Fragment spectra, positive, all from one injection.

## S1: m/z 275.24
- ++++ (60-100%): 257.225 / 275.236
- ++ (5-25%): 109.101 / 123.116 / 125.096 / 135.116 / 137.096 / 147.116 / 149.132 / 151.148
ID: Unassigned. It comes off at 30.7 min.

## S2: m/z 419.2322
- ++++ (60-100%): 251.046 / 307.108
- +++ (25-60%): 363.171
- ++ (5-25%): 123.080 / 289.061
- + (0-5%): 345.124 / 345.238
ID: Small ions: 123.080 C8H11O+. It comes off at 19.5 min.

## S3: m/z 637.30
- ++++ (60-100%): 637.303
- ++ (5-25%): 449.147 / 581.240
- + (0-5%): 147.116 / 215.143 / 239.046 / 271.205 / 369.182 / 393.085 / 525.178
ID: No confident match or formula. It comes off at 28.6 min.

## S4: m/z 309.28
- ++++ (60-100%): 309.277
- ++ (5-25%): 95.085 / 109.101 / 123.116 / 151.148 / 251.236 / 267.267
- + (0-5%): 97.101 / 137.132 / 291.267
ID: Small ions: 151.148 C11H19+, 137.132 C10H17+, 123.116 C9H15+, 109.101 C8H13+, 97.101 C7H13+, 95.085 C7H11+. It comes off at 20.2 min.

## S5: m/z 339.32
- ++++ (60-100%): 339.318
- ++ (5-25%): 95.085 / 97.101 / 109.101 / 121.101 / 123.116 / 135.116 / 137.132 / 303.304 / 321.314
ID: Small ions: 137.132 C10H17+, 135.116 C10H15+, 123.116 C9H15+, 121.101 C9H13+, 109.101 C8H13+, 97.101 C7H13+, 95.085 C7H11+. It comes off at 32.9 min.

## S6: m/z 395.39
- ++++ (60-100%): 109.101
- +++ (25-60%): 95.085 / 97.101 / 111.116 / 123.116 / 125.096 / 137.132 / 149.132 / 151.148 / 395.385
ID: Small ions: 151.148 C11H19+, 149.132 C11H17+, 137.132 C10H17+, 125.096 C8H13O+, 123.116 C9H15+, 111.116 C8H15+, 109.101 C8H13+, 97.101 C7H13+, 95.085 C7H11+. It comes off at 44.3 min.

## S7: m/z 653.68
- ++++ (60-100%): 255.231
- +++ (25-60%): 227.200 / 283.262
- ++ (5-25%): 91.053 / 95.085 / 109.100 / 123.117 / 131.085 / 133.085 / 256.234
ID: Small ions: 133.085 C6H13O3+, 131.085 C10H11+, 123.117 C9H15+, 109.100 C8H13+, 95.085 C7H11+, 91.053 C7H7+. It comes off at 41.6 min.

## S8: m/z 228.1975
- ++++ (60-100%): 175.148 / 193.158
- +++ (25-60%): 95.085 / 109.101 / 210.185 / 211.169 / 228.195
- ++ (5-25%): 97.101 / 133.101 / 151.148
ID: No confident match or formula. It comes off at 24.9 min.

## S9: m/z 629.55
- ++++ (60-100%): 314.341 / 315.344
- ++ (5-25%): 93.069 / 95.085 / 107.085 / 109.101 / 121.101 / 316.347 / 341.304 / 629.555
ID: Small ions: 121.101 C9H13+, 109.101 C8H13+, 107.085 C8H11+, 95.085 C7H11+, 93.069 C7H9+. It comes off at 43.1 min.

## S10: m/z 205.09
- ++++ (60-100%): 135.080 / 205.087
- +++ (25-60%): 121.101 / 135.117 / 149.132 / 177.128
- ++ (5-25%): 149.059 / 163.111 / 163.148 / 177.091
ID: Unknown. It comes off at 22.8 min.

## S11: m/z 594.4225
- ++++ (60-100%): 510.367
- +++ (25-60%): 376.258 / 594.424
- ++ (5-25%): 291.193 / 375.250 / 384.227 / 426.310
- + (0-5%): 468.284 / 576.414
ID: No confident match or formula. It comes off at 27.7 min.

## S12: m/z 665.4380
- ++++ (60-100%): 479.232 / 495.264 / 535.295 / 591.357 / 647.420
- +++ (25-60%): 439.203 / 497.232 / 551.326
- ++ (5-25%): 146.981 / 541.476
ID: Unknown. It comes off at 46.6 min.

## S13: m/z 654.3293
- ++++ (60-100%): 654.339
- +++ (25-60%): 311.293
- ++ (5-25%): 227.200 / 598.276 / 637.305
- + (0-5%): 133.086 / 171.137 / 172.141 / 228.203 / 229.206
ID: Small ions: 171.137 C10H19O2+, 133.086 C6H13O3+. It comes off at 28.2 min.

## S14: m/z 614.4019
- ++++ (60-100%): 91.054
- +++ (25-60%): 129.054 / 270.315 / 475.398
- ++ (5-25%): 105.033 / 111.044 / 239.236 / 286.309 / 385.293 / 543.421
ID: Small ions: 129.054 C6H9O3+, 111.044 C6H7O2+, 91.054 C7H7+. Often a marker: 91.054 (benzyl or tropylium); isomers are possible. It comes off at 32.2 min.

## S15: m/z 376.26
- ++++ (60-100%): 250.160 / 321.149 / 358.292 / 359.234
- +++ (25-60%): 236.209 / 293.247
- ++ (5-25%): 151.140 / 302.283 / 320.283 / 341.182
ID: Unassigned. It comes off at 29.4 min.

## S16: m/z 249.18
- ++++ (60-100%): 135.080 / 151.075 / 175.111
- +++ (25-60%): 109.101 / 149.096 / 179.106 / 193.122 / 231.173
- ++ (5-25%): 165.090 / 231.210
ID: Small ions: 109.101 C8H13+. It comes off at 20.6 min.

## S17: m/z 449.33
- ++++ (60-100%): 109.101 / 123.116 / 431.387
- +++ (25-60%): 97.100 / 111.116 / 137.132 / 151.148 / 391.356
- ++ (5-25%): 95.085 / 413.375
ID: Small ions: 151.148 C11H19+, 137.132 C10H17+, 123.116 C9H15+, 111.116 C8H15+, 109.101 C8H13+, 97.100 C7H13+, 95.085 C7H11+. It comes off at 31.2 min.

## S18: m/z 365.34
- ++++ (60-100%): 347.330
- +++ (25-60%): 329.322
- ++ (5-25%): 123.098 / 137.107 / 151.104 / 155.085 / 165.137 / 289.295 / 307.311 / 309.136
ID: Small ions: 155.085 C12H11+, 137.107 C8H13N2+. It comes off at 31.5 min.

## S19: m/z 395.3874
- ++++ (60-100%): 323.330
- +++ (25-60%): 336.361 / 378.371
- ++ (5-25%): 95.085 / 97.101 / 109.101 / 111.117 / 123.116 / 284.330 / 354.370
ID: Small ions: 123.116 C9H15+, 111.117 C8H15+, 109.101 C8H13+, 97.101 C7H13+, 95.085 C7H11+. It comes off at 38.2 min.

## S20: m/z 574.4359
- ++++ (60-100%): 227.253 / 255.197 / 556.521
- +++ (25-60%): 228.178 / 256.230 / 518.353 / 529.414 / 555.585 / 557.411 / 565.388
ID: Unknown. It comes off at 36.8 min.

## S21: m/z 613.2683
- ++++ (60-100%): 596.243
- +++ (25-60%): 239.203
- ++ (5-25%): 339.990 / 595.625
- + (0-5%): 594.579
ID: Not annotated. It comes off at 46.1 min.

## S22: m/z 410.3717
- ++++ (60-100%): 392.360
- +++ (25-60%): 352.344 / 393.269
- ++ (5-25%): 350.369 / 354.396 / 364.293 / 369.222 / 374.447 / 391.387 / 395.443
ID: Unassigned. It comes off at 21.4 min.

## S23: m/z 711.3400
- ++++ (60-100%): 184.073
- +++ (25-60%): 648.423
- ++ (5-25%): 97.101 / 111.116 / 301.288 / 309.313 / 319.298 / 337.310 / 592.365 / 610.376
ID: Small ions: 111.116 C8H15+, 97.101 C7H13+. It comes off at 45.5 min.

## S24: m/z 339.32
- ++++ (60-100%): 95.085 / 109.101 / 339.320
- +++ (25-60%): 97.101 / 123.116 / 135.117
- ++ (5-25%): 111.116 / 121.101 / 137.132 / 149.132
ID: Small ions: 137.132 C10H17+, 135.117 C10H15+, 123.116 C9H15+, 121.101 C9H13+, 111.116 C8H15+, 109.101 C8H13+, 97.101 C7H13+, 95.085 C7H11+. It comes off at 29.2 min.

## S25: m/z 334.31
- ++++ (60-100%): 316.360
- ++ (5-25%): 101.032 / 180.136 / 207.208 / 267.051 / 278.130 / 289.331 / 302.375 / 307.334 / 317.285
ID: No annotation. It comes off at 39.0 min.

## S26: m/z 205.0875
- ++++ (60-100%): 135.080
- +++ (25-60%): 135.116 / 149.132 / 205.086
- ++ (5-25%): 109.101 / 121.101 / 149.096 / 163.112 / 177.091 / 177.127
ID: Small ions: 149.096 C10H13O+, 109.101 C8H13+. It comes off at 24.9 min.

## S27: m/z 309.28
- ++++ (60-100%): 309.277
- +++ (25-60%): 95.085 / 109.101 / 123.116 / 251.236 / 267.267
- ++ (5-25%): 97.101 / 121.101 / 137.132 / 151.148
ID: Small ions: 151.148 C11H19+, 137.132 C10H17+, 123.116 C9H15+, 121.101 C9H13+, 109.101 C8H13+, 97.101 C7H13+, 95.085 C7H11+. It comes off at 19.0 min.

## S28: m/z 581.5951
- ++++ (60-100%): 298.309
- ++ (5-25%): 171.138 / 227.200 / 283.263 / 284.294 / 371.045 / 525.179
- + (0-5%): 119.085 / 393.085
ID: Small ions: 171.138 C10H19O2+. It comes off at 31.4 min.

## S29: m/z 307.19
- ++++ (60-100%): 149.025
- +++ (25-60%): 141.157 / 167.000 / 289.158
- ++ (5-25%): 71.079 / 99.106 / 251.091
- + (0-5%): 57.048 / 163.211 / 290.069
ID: Likely siloxane background ion. This scan alone may not settle the call. Confidence 0.93. It comes off at 43.6 min.

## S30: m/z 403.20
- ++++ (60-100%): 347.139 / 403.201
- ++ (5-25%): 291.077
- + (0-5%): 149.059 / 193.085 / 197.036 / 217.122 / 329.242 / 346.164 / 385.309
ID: Unassigned. It comes off at 29.1 min.

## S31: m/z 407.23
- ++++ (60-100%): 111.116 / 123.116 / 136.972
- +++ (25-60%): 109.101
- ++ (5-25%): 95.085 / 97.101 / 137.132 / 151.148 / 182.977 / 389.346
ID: Small ions: 151.148 C11H19+, 137.132 C10H17+, 123.116 C9H15+, 111.116 C8H15+, 109.101 C8H13+, 97.101 C7H13+, 95.085 C7H11+. It comes off at 28.4 min.

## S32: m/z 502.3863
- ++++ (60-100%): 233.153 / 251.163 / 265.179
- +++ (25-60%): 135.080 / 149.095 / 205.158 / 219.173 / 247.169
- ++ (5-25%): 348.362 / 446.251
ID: Small ions: 149.095 C10H13O+, 135.080 C9H11O+. It comes off at 32.2 min.

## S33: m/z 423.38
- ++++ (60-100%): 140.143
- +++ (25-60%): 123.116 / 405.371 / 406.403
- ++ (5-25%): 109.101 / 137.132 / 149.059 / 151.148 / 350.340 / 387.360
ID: Small ions: 151.148 C11H19+, 140.143 C9H18N+, 137.132 C10H17+, 123.116 C9H15+, 109.101 C8H13+. It comes off at 27.5 min.

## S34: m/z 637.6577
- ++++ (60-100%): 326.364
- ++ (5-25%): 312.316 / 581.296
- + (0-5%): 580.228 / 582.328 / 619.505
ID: No annotation. It comes off at 39.8 min.

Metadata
Sample origin: Homo sapiens
MS platform: LTQ Orbitrap Velos
Material: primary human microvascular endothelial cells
Treatment: mock infection
Time: 12 h
Method: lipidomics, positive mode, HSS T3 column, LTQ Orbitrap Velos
Extract: MPLEx chloroform phase (lipids)
Study: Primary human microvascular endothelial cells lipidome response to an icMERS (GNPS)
Tags: omics, lipidomics, MERS-CoV
MassIVE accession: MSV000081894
